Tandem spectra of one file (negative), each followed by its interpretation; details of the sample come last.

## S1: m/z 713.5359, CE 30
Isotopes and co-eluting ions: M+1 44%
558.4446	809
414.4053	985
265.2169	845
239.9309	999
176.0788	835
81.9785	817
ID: Tentative composition C44H73O7-. This scan alone may not settle the call. Some main peaks are unassigned, so the spectrum may be mixed. RT 15.3 min.

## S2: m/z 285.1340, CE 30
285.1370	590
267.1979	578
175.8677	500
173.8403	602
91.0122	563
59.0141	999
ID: Tentative composition C14H21O6-. The spectrum may be mixed. RT 15.3 min.

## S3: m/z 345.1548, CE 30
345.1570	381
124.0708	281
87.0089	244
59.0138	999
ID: Tentative composition C16H25O8-. The spectrum may be mixed. RT 15.3 min.
Fragment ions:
  m/z 345.1570 precursor
  m/z 87.0089 C3H3O3-
  m/z 59.0138 C2H3O2-

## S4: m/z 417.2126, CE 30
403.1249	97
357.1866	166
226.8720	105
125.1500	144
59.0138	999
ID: The ion is C20H33O9-. This scan alone may not settle the call. The spectrum may be mixed. RT 15.4 min.
Fragment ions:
  m/z 59.0138 C2H3O2-

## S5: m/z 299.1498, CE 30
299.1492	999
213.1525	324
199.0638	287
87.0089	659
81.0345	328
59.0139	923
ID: The ion is C15H23O6-. This scan alone may not settle the call. The spectrum may be mixed. RT 15.4 min.
Fragment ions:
  m/z 299.1492 precursor
  m/z 87.0089 C3H3O3-
  m/z 81.0345 C5H5O-
  m/z 59.0139 C2H3O2-

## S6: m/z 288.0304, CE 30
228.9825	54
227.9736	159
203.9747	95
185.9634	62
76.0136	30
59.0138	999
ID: Candidate ion formulas, none certain: C11H12Cl2N3O2- (77% of fragment height). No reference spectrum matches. The spectrum may be mixed. RT 15.3 min.

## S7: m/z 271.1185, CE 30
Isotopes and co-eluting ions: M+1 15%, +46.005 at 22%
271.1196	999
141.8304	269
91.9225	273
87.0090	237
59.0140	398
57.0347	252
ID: The ion is C13H19O6-. This scan alone may not settle the call. RT 15.4 min.
Fragment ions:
  m/z 271.1196 precursor
  m/z 87.0090 C3H3O3-
  m/z 59.0140 C2H3O2-
  m/z 57.0347 C3H5O-

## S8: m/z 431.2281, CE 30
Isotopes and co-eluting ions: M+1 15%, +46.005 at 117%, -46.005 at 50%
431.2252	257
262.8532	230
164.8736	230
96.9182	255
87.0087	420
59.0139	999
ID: The ion is C21H35O9-. This scan alone may not settle the call. RT 15.4 min.
Fragment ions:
  m/z 431.2252 precursor
  m/z 87.0087 C3H3O3-
  m/z 59.0139 C2H3O2-

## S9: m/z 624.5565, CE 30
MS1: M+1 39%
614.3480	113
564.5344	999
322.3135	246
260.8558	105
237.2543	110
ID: Probably Cer 37:1;O2, C37H73NO3, as [M+HCOO]-. RT 15.4 min.
Fragment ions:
  m/z 564.5344 C36H70NO3-

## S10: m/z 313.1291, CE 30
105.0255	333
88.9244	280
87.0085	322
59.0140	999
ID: Tentative composition C15H21O7-. The spectrum may be mixed. RT 15.3 min.
Fragment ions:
  m/z 87.0085 C3H3O3-
  m/z 59.0140 C2H3O2-

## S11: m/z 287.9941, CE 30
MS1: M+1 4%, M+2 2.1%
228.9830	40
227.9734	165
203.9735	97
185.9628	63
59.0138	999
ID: Losses from the precursor: C2H4O2 to 227.9734. Candidate ion formulas, none certain: C8H8N3O5P2- (83% of fragment height); C6H11NO8PS- (75% of fragment height). The first would be C8H9N3O5P2 as [M-H]-. If C8H8N3O5P2-: fragment formulas: 227.9734 C6H4N3O3P2-, 203.9735 C4H4N3O3P2-, 59.0138 C2H3O2-. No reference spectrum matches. RT 15.4 min.

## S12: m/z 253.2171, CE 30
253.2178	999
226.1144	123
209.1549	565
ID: The ion is C16H29O2-. This scan alone may not settle the call. The spectrum may be mixed. RT 15.4 min.
Fragment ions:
  m/z 253.2178 precursor
  m/z 209.1549 C13H21O2-

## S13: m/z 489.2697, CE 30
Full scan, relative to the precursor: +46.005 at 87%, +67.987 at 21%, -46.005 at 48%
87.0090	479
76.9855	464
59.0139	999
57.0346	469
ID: Tentative composition C24H41O10-. This scan alone may not settle the call. RT 15.3 min.
Fragment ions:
  m/z 87.0090 C3H3O3-
  m/z 59.0139 C2H3O2-
  m/z 57.0346 C3H5O-

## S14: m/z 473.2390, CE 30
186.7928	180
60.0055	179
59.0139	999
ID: Tentative composition C23H37O10-. This scan alone may not settle the call. The spectrum may be mixed. RT 15.4 min.
Fragment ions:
  m/z 59.0139 C2H3O2-

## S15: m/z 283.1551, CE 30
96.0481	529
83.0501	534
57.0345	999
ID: Tentative composition C15H23O5-. The spectrum may be mixed. RT 15.3 min.
Fragment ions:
  m/z 83.0501 C5H7O-
  m/z 57.0345 C3H5O-

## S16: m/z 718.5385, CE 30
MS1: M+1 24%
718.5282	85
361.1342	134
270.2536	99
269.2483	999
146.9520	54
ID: Probably PE 34:0, C39H78NO8P, as [M-H]-. RT 15.3 min.
Fragment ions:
  m/z 269.2483 C17H33O2-

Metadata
Species: Caenorhabditis elegans
Instrument: Thermo Orbitrap ID-X Tribrid
Sample: time: day 1 adult; medium: NGM plates with OP50, 51 mM NaCl; genotype: wild type; method: negative mode lipidomics, C18; material: whole worms (day 1 adults); chromatography: Reversed phase; Thermo Accucore Vanquish C18+ UHPLC (100 x 2.1mm, 1.5um)
Title: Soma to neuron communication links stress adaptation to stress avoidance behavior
